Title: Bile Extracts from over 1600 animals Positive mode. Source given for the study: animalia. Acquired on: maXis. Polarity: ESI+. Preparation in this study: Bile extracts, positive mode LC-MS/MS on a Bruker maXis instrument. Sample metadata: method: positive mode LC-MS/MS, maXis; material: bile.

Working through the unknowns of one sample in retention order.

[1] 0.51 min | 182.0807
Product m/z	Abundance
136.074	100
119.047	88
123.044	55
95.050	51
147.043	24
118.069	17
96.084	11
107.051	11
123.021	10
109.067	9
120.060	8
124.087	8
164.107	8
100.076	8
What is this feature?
Ion formula C9H12NO3+; adduct and structure open. A better scan would help confirm this.

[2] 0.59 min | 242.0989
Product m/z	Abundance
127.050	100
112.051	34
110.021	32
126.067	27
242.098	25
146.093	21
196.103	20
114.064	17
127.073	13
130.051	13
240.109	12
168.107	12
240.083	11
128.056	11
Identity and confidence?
Fragments with one fitting formula: 114.064 C4H8N3O+. No formula scored well. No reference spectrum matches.

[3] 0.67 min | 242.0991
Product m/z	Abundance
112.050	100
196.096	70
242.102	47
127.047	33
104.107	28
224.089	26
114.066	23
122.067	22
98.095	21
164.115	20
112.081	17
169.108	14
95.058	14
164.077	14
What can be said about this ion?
[M+Na]+ of C9H17NO5; best candidate, uncertain: pantothenic acid, CC(C)(CO)C(O)C(=O)NCCC(=O)O. Another ion of the same compound would help confirm this.
Assigned peaks: 98.095: C6H12N+ | 104.107: C5H14NO+ | 196.096: C8H15NNaO3+ | 224.089: C9H15NNaO4+ | 242.102: C9H17NNaO5+ (precursor)

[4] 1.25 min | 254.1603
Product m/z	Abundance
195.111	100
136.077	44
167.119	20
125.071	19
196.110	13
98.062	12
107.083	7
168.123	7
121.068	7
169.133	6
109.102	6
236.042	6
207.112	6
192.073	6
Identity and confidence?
[M+H]+ of C11H19N5O2; a weak lead is Verpacamide A, NC(N)=NCCCC1NC(=O)C2CCCN2C1=O or something close to it.
Assigned peaks: 107.083: C3H11N2O2+ | 109.102: C8H13+ | 125.071: C6H9N2O+ | 136.077: C8H10NO+ | 167.119: C9H15N2O+ | 169.133: C9H17N2O+ | 195.111: C10H15N2O2+
Structure candidates for C11H19N5O2 [M+H]+, most likely first: Verpacamide A, NC(N)=NCCCC1NC(=O)C2CCCN2C1=O: 0.66 | something else: 0.34

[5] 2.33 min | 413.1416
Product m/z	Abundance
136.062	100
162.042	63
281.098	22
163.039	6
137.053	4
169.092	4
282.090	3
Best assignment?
[M+H]+ of C15H20N6O8, probably N6-Threonylcarbamoyladenosine, CC(O)C(NC(=O)Nc1ncnc2c1ncn2C1OC(CO)C(O)C1O)C(=O)O.
Assigned peaks: 163.039: C9H7O3+
Structure candidates for C15H20N6O8 [M+H]+, most likely first: N6-Threonylcarbamoyladenosine, CC(O)C(NC(=O)Nc1ncnc2c1ncn2C1OC(CO)C(O)C1O)C(=O)O: 0.73 | something else: 0.27

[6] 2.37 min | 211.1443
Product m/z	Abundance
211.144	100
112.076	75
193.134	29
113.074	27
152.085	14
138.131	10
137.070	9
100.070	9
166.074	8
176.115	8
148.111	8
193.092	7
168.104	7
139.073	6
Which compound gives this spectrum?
Ion formula probably C11H19N2O2+.
Assigned peaks: 112.076: C6H10NO+ | 137.070: C7H9N2O+ | 148.111: C10H14N+ | 193.134: C11H17N2O+ | 211.144: C11H19N2O2+ (precursor)

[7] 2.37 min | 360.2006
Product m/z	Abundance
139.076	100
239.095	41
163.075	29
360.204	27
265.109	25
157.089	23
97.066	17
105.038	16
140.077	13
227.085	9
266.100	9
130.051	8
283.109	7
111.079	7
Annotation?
C17H30NO7+; most likely C17H29NO7 as [M+H]+. No structure assigned. Class: Fatty Acyls.
Assigned peaks: 97.066: C6H9O+ | 111.079: C7H11O+ | 130.051: C5H8NO3+ | 139.076: C8H11O2+ | 163.075: C10H11O2+ | 265.109: C14H17O5+ | 360.204: C17H30NO7+ (precursor)

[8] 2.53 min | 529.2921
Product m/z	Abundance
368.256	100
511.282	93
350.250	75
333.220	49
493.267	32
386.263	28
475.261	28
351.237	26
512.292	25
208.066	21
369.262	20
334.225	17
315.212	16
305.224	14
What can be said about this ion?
Precursor loses H2O to 511.282, 3 H2O to 475.261. Formula candidates: C29H41N2O7+, score 0.17. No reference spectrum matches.

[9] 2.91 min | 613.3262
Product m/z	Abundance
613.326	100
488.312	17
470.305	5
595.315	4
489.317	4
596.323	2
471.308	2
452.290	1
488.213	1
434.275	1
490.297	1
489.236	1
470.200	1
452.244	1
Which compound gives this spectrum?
Precursor loses H2O to 595.315. Formula candidates: C37H45N2O6+, score 0.17. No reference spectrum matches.

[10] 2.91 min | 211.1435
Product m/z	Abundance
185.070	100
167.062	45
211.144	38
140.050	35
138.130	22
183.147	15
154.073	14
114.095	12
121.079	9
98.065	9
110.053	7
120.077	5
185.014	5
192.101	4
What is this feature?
Ion formula probably C11H19N2O2+. Some main peaks are unassigned, so the spectrum may be mixed.

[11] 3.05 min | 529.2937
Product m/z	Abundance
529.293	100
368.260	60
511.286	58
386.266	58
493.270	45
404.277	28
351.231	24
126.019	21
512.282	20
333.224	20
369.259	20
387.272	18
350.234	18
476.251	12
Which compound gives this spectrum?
Ion formula probably C26H45N2O7S+. Another ion of the same compound would help confirm this.
Assigned peaks: 126.019: C5H4NO3+ | 404.277: C24H38NO4+ | 476.251: C26H38NO5S+ | 493.270: C26H41N2O5S+ | 511.286: C26H43N2O6S+ | 529.293: C26H45N2O7S+ (precursor)

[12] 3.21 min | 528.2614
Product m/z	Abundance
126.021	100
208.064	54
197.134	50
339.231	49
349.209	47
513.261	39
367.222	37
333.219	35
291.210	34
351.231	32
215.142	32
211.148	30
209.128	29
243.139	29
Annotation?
Ion formula probably C26H42NO8S+.
Assigned peaks: 126.021: C2H8NO3S+ | 208.064: C7H14NO4S+ | 211.148: C16H19+ | 215.142: C15H19O+ | 333.219: C24H29O+ | 339.231: C23H31O2+

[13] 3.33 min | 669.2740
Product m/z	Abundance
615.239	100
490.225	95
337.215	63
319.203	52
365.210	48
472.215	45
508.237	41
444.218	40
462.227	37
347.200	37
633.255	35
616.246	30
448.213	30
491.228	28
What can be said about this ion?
Precursor loses 2 H2O to 633.255, 3 H2O to 615.239. Formula candidates: C32H45O15+, score 0.25. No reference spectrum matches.

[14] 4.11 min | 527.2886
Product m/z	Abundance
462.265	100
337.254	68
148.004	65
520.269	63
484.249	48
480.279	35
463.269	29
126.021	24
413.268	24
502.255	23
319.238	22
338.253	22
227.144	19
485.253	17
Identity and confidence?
Ion formula probably C27H43O10+. A better scan would help confirm this. Some main peaks are unassigned, so the spectrum may be mixed.

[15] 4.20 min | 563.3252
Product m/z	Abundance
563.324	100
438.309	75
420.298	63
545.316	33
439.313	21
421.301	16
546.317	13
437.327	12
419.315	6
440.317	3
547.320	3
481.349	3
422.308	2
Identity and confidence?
Precursor loses H2O to 545.316. Formula candidates: C29H47N4O5S+, score 0.17. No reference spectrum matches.

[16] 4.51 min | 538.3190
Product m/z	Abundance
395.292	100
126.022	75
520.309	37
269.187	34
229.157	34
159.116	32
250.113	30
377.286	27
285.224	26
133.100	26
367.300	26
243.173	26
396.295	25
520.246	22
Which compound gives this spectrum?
Ion formula probably C29H48NO6S+. Another ion of the same compound would help confirm this.
Assigned peaks: 126.022: C2H8NO3S+ | 133.100: C10H13+ | 159.116: C12H15+ | 229.157: C16H21O+ | 243.173: C17H23O+ | 250.113: C10H20NO4S+ | 269.187: C19H25O+ | 395.292: C27H39O2+ | 520.309: C29H46NO5S+

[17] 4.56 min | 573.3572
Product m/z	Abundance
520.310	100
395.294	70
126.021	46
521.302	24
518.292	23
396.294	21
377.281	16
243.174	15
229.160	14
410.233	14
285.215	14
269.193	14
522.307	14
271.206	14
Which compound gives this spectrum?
C29H53N2O7S+; most likely C29H49NO7S as [M+NH4]+. No structure assigned.
Assigned peaks: 126.021: C2H8NO3S+ | 243.174: C17H23O+ | 269.193: C16H29OS+ | 285.215: C15H29N2O3+ | 520.310: C29H46NO5S+ | 521.302: C28H45N2O5S+

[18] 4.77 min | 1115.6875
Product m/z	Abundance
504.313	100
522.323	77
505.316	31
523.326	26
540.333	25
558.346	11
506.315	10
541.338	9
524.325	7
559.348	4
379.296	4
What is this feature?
Ion formula C58H103N2O14S2+; adduct and structure open. Some main peaks are unassigned, so the spectrum may be mixed.

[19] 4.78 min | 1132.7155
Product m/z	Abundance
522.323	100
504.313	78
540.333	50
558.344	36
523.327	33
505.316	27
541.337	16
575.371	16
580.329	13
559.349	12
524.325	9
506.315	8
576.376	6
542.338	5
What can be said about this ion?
Ion formula C58H106N3O14S2+; adduct and structure open. Another ion of the same compound would help confirm this. Some main peaks are unassigned, so the spectrum may be mixed.

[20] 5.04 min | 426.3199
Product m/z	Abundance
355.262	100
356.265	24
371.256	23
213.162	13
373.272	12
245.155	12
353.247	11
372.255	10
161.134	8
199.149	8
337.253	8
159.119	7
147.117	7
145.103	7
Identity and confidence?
[M+NH4]+ of C24H40O5; probably cholic acid, CC(CCC(=O)O)C1CCC2C3C(O)CC4CC(O)CCC4(C)C3CC(O)C12C or a near isomer. Class: Steroids and steroid derivatives. A better scan would help confirm this.
Assigned peaks: 147.117: C11H15+ | 161.134: C12H17+ | 199.149: C15H19+ | 213.162: C16H21+ | 337.253: C24H33O+ | 355.262: C24H35O2+ | 373.272: C24H37O3+
Structure candidates for C24H40O5 [M+NH4]+, most likely first: cholic acid, CC(CCC(=O)O)C1CCC2C3C(O)CC4CC(O)CCC4(C)C3CC(O)C12C: 0.08 | 1beta,3alpha,7alpha-Trihydroxy-5beta-cholan-24-oic Acid, CC(CCC(=O)O)C1CCC2C3C(O)CC4CC(O)CC(O)C4(C)C3CCC12C: 0.03 | something else: 0.89

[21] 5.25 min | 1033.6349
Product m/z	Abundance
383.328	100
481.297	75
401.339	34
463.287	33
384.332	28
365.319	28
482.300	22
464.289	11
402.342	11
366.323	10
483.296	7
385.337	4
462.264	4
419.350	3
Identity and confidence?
Ion formula probably C54H97O14S2+.
Assigned peaks: 365.319: C27H41+ | 383.328: C27H43O+ | 401.339: C27H45O2+

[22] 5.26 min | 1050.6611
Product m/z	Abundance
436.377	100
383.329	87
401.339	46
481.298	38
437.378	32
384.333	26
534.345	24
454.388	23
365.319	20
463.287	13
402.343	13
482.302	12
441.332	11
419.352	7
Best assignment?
C54H100NO14S2+; most likely C27H48O7S as [2M+NH4]+. No structure assigned. Class: Steroids and steroid derivatives. Another ion of the same compound would help confirm this.
Assigned peaks: 365.319: C27H41+ | 383.329: C27H43O+ | 401.339: C27H45O2+ | 436.377: C27H50NO3+ | 441.332: C29H45O3+ | 454.388: C27H52NO4+

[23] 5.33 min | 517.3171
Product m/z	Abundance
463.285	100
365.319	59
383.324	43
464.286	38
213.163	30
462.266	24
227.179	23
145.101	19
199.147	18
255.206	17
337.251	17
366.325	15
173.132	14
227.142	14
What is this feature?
C27H49O7S+; most likely C27H48O7S as [M+H]+. No structure assigned. Class: Steroids and steroid derivatives.
Assigned peaks: 145.101: C11H13+ | 173.132: C13H17+ | 199.147: C15H19+ | 213.163: C16H21+ | 227.142: C16H19O+ | 227.179: C17H23+ | 337.251: C24H33O+ | 463.285: C27H43O4S+
Structure candidates for C27H48O7S [M+H]+, most likely first: CC(CCCC(C)C1CCC2C3C(O)CC4CC(O)CCC4(C)C3CC(O)C12C)COS(=O)(=O)O (in silico): 0.13 | something else: 0.87

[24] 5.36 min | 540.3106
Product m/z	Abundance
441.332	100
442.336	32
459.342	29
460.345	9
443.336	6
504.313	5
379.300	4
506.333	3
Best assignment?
Ion formula probably C28H47NO7P+. A better scan would help confirm this. Some main peaks are unassigned, so the spectrum may be mixed.

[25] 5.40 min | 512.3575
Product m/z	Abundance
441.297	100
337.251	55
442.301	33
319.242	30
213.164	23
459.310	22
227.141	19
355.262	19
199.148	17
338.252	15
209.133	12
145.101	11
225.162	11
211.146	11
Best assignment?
[M+NH4]+ of C28H46O7; a weak lead is CCOC(=O)COC(=O)CCC(C)C1CCC2C3C(O)CC4CC(O)CCC4(C)C3CC(O)C12C or something close to it.
Assigned peaks: 145.101: C11H13+ | 199.148: C15H19+ | 209.133: C16H17+ | 211.146: C16H19+ | 213.164: C16H21+ | 225.162: C17H21+ | 227.141: C16H19O+ | 441.297: C28H41O4+ | 459.310: C28H43O5+
Structure candidates for C28H46O7 [M+NH4]+, most likely first: CCOC(=O)COC(=O)CCC(C)C1CCC2C3C(O)CC4CC(O)CCC4(C)C3CC(O)C12C: 0.32 | CC(CCCOC(=O)CCC(=O)O)C1CCC2C3C(O)CC4CC(O)CCC4(C)C3CC(O)C12C: 0.04 | something else: 0.64

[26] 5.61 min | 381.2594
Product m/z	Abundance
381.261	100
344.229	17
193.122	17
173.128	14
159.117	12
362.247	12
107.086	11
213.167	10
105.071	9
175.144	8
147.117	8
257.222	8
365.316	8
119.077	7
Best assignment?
C20H38NaO5+; most likely C20H38O5 as [M+Na]+. No structure assigned. Another ion of the same compound would help confirm this.
Assigned peaks: 105.071: C8H9+ | 107.086: C8H11+ | 147.117: C11H15+ | 159.117: C12H15+ | 193.122: C12H17O2+ | 381.261: C20H38NaO5+ (precursor)

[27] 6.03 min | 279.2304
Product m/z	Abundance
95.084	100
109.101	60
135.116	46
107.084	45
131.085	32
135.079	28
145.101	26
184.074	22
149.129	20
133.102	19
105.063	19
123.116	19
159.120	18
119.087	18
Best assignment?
Tentatively the lipid FA 18:3 (C18H30O2, [M+H]+).
Assigned peaks: 95.084: C7H11+ | 107.084: C8H11+ | 109.101: C8H13+ | 119.087: C9H11+ | 123.116: C9H15+ | 131.085: C10H11+ | 133.102: C10H13+ | 135.079: C9H11O+ | 135.116: C10H15+ | 145.101: C11H13+

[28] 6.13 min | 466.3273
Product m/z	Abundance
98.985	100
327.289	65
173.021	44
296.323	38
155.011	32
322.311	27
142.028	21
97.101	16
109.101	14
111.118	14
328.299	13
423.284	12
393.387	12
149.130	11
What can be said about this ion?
Tentatively the lipid LPE O-18:1 (C23H48NO6P, [M+H]+).
Assigned peaks: 97.101: C7H13+ | 98.985: H4O4P+ | 109.101: C8H13+ | 111.118: C8H15+ | 173.021: C3H10O6P+ | 322.311: C21H40NO+ | 327.289: C20H39O3+ | 423.284: C21H44O6P+

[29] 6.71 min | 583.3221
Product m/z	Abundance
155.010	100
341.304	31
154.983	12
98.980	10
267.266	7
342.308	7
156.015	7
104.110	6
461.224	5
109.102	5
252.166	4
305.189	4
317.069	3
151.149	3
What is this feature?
Probably LPI 18:0, C27H53O12P, as [M+H-H2O]+.
Assigned peaks: 109.102: C8H13+ | 154.983: C2H3O8+ | 155.010: C3H8O5P+ | 267.266: C18H35O+ | 341.304: C21H41O3+
